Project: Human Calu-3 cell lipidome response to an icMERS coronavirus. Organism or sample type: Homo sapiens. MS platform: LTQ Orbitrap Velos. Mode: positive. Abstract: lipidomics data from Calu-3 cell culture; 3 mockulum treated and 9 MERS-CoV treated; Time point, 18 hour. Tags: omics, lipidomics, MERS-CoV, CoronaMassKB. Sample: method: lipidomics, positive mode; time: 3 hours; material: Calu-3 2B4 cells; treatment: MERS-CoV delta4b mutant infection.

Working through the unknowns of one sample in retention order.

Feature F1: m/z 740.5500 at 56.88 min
95.085 [7%] [C7H11+] 97.065 [4%] [C6H9O+] 109.101 [5%] [C8H13+] 119.085 [4%]
121.101 [6%] [C9H13+] 135.117 [6%] [C10H15+] 146.982 [98%] [C2H5NaO4P+] 279.268 [39%] [C19H35O+]
281.303 [4%] 361.274 [10%] [C23H37O3+] 362.277 [18%] 363.280 [12%]
378.277 [6%] 379.280 [7%] [C21H40NaO4+] 535.508 [28%] [C35H67O3+] 557.491 [16%]
681.482 [100%] [C37H71NaO7P+ (loss of C3H9N)] 740.556 [15%] [precursor]
Annotation: C40H80NNaO7P+; most likely C40H80NO7P as [M+Na]+. No structure assigned. Likely class: Glycerophospholipids.

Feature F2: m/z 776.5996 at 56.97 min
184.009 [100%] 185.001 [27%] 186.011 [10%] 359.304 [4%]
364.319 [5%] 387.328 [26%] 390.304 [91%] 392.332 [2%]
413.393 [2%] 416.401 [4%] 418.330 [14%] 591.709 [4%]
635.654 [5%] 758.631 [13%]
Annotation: Tentative composition C46H82NO8+. A better scan would help confirm this.

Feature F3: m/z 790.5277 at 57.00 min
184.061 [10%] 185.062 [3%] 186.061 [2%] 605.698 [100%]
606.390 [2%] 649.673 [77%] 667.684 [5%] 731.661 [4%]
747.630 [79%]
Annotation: Tentative composition C43H78NNaO8P+. A better scan would help confirm this. Some main peaks are unassigned, so the spectrum may be mixed.

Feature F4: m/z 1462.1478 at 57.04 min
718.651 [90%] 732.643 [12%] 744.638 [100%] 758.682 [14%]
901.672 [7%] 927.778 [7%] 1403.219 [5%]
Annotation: Tentative composition C80H164N2NaO14P2+. Another ion of the same compound would help confirm this. Some main peaks are unassigned, so the spectrum may be mixed.

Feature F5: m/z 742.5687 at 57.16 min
146.982 [19%] [C2H5NaO4P+] 184.073 [5%] 537.523 [34%] [C35H69O3+] 559.505 [11%]
683.498 [100%] [C37H73NaO7P+ (loss of C3H9N)] 742.571 [30%] [precursor]
Annotation: C40H82NNaO7P+; most likely C40H82NO7P as [M+Na]+. No structure assigned.

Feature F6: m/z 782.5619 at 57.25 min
91.054 [2%] 95.085 [4%] [C7H11+] 109.101 [2%] 119.085 [3%]
125.000 [2%] 133.101 [2%] 146.982 [20%] [C2H5NaO4P+] 184.073 [100%]
203.179 [5%] [C15H23+] 267.268 [2%] 341.305 [28%] [C21H41O3+] 395.315 [2%]
577.518 [10%] 599.500 [16%] 627.534 [35%] 641.549 [6%] [C40H74NaO4+]
723.493 [5%] [C39H73NaO8P+ (loss of C3H9N)]
Annotation: Tentative composition C42H82NNaO8P+. Likely class: Glycerophospholipids.

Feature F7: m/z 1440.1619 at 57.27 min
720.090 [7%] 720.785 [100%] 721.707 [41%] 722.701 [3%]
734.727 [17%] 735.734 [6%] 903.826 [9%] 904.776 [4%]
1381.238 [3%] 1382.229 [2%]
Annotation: Tentative composition C80H165N2O14P2+. Another ion of the same compound would help confirm this. Some main peaks are unassigned, so the spectrum may be mixed.

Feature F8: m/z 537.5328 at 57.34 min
281.295 [29%] [C18H37N2+] 282.279 [100%] [C18H36NO+] 299.305 [53%] [C18H39N2O+] 537.535 [3%] [precursor]
Annotation: [M+H]+ of C34H68N2O2; probably N-[2-(hexadecanoylamino)ethyl]hexadecanamide, CCCCCCCCCCCCCCCC(=O)NCCNC(=O)CCCCCCCCCCCCCCC or a near isomer.
Ranked candidates for C34H68N2O2 [M+H]+: N-[2-(hexadecanoylamino)ethyl]hexadecanamide, CCCCCCCCCCCCCCCC(=O)NCCNC(=O)CCCCCCCCCCCCCCC, p=0.73; 2-hexyl-N-[2-(2-hexyldecanoylamino)ethyl]decanamide, CCCCCCCCC(CCCCCC)C(=O)NCCNC(=O)C(CCCCCC)CCCCCCCC, p=0.04; other, p=0.23
